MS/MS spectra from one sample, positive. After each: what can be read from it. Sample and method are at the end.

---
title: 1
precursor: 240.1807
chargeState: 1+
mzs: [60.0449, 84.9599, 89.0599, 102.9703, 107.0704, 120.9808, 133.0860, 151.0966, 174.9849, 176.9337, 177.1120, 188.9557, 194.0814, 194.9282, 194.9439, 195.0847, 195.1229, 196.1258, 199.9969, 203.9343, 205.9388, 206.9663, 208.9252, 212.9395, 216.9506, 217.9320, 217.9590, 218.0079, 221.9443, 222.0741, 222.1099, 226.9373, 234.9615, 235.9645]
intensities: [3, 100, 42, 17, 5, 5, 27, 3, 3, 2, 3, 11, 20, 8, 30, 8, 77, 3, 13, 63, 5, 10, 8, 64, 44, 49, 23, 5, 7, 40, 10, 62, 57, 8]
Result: Ion formula C10H26NO5+; adduct and structure open. A better scan would help confirm this. Much of the strong signal is not assigned to this ion. Elutes at 0.6 min.

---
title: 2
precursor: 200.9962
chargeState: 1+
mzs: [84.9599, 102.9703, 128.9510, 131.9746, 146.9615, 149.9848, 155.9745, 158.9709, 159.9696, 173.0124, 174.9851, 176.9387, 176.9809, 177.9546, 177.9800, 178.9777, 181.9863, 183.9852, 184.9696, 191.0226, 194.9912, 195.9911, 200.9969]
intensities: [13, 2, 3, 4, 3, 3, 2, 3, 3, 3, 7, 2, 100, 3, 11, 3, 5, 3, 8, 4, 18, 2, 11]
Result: Reads as inorganic or metal-containing ion. Estimated probability 0.80. Elutes at 0.5 min.

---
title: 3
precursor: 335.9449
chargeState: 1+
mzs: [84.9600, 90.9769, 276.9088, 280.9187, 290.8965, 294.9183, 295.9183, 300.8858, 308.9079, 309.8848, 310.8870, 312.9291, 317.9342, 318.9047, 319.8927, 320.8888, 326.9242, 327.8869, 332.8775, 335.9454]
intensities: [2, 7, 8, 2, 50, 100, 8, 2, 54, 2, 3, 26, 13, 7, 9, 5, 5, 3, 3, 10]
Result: Reads as inorganic or metal-containing ion. Estimated probability 0.80. Elutes at 0.6 min.

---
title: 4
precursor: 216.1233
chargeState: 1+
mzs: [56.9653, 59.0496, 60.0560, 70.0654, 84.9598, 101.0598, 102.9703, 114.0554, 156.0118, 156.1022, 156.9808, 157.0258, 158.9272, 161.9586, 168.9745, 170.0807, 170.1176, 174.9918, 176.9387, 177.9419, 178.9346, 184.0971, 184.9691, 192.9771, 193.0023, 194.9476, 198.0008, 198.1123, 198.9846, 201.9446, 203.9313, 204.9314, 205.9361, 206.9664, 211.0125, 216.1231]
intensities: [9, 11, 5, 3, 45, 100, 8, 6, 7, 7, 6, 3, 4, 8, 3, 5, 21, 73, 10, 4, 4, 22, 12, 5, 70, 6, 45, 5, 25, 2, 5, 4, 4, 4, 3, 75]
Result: C10H18NO4+; most likely C10H17NO4 as [M+H]+. No structure assigned. Elutes at 0.4 min.

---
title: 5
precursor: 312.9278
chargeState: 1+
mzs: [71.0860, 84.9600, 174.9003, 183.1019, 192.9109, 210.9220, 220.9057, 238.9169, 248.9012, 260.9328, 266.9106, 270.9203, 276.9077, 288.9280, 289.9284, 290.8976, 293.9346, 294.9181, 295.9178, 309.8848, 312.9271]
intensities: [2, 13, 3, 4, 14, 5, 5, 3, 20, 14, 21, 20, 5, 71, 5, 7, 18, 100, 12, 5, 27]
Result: Reads as inorganic or metal-containing ion. Estimated probability 0.80. Elutes at 0.4 min.

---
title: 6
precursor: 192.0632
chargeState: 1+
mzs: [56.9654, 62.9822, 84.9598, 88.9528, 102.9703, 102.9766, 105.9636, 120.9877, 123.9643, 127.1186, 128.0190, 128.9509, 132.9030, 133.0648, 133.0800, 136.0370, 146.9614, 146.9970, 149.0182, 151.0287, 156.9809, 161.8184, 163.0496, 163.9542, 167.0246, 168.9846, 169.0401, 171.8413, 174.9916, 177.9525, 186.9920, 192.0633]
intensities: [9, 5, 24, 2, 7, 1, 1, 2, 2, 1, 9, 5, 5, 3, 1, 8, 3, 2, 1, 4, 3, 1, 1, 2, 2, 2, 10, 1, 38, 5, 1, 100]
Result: Ion formula C8H11NNaO3+; adduct and structure open. This ion alone may not settle the call. Elutes at 0.4 min.

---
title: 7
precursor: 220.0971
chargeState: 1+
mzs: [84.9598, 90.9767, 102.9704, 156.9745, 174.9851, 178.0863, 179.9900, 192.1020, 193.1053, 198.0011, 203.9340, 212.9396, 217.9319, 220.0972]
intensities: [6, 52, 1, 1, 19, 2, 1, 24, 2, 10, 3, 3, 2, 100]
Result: Tentative composition C12H14NO3+. This ion alone may not settle the call. Elutes at 0.5 min.

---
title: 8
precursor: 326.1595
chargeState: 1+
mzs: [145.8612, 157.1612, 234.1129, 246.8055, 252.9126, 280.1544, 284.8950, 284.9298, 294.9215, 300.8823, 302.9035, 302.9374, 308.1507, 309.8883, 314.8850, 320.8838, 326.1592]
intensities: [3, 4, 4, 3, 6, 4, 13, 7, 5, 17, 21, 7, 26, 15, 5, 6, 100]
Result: Tentative composition C16H24NO6+. Elutes at 0.5 min.

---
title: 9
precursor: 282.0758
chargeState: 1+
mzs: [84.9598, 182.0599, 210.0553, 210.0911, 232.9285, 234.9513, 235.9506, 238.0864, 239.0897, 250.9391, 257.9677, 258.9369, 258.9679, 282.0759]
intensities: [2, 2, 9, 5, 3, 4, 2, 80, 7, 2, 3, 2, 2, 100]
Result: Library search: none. Formula candidates: C16H12NO4+ (46% of fragment height). Under C16H12NO4+: peaks explained: 238.0864 C15H12NO2+, 210.0911 C14H12NO+, 210.0553 C13H8NO2+. Neutral losses: CO2 to 238.0864. Elutes at 0.5 min.

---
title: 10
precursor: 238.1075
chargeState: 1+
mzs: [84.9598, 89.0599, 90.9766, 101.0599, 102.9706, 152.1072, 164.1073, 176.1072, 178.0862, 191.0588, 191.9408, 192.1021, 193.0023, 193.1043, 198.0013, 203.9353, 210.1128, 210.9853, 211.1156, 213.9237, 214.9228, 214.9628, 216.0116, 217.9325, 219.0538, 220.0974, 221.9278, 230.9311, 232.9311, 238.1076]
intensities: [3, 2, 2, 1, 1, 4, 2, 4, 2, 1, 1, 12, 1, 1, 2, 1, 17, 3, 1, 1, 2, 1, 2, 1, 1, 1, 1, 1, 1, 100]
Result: C12H16NO4+; most likely C12H15NO4 as [M+H]+. No structure assigned. Estimated probability 0.74. Elutes at 0.4 min.
Fragment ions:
- 89.0599 C4H9O2+
- 152.1072 C9H14NO+
- 164.1073 C10H14NO+
- 176.1072 C11H14NO+
- 178.0862 C10H12NO2+
- 192.1021 C11H14NO2+
- 210.1128 C11H16NO3+
- 220.0974 C12H14NO3+
- 238.1076 C12H16NO4+ (precursor)

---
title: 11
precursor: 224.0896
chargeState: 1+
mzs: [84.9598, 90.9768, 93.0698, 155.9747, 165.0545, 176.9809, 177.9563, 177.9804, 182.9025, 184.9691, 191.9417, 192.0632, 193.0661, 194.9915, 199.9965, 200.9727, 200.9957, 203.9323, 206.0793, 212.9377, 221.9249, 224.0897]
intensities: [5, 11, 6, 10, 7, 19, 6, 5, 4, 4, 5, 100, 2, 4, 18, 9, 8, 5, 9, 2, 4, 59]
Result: C9H15NNaO4+; most likely C9H15NO4 as [M+Na]+. No structure assigned. Estimated probability 0.75. Elutes at 0.5 min.
Fragment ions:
- 93.0698 C7H9+
- 165.0545 C9H9O3+
- 192.0632 C8H11NNaO3+
- 206.0793 C9H13NNaO3+
- 224.0897 C9H15NNaO4+ (precursor)

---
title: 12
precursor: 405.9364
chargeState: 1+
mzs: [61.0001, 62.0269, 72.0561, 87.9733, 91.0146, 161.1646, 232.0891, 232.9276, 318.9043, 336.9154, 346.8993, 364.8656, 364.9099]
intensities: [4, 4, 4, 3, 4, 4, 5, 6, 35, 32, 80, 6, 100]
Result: Reads as inorganic or metal-containing ion. Estimated probability 0.80. Elutes at 0.4 min.

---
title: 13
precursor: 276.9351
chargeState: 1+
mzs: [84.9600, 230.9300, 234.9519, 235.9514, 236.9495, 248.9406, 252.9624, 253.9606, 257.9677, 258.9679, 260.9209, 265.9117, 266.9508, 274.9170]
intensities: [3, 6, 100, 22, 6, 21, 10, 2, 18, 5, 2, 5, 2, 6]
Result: Reads as inorganic or metal-containing ion. Estimated probability 0.80. Elutes at 0.5 min.

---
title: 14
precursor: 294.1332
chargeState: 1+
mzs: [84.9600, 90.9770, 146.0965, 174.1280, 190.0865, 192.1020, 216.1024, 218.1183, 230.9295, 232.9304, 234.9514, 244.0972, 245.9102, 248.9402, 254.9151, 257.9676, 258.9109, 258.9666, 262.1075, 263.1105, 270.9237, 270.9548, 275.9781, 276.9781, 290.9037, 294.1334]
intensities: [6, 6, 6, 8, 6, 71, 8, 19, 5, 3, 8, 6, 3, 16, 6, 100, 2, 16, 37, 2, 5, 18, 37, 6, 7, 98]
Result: Tentative composition C15H20NO5+. A better scan would help confirm this. Elutes at 0.4 min.

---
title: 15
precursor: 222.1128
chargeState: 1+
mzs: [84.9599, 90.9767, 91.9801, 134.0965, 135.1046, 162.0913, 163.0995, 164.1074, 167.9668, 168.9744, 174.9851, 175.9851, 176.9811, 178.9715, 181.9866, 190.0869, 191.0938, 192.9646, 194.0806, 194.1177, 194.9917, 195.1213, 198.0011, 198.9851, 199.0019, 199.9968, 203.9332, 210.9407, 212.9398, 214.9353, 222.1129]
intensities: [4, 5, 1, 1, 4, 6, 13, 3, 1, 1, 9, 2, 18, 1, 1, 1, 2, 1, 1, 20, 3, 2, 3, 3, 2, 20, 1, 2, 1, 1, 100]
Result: Tentative composition C12H16NO3+. Elutes at 0.4 min.

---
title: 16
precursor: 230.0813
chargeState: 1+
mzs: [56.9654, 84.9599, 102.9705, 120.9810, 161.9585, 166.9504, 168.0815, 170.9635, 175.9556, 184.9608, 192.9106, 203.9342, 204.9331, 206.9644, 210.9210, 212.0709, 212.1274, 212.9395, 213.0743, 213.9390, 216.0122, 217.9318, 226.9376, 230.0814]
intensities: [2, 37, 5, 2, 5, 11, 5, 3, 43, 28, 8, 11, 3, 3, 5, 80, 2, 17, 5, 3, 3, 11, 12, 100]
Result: Tentative composition C13H12NO3+. The call may need more than this one scan. Elutes at 0.4 min.

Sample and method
Acquired on: Q Exactive
Study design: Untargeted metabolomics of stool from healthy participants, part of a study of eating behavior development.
Method: C18 RP-UHPLC, Q Exactive, positive mode
Run type: standard
Data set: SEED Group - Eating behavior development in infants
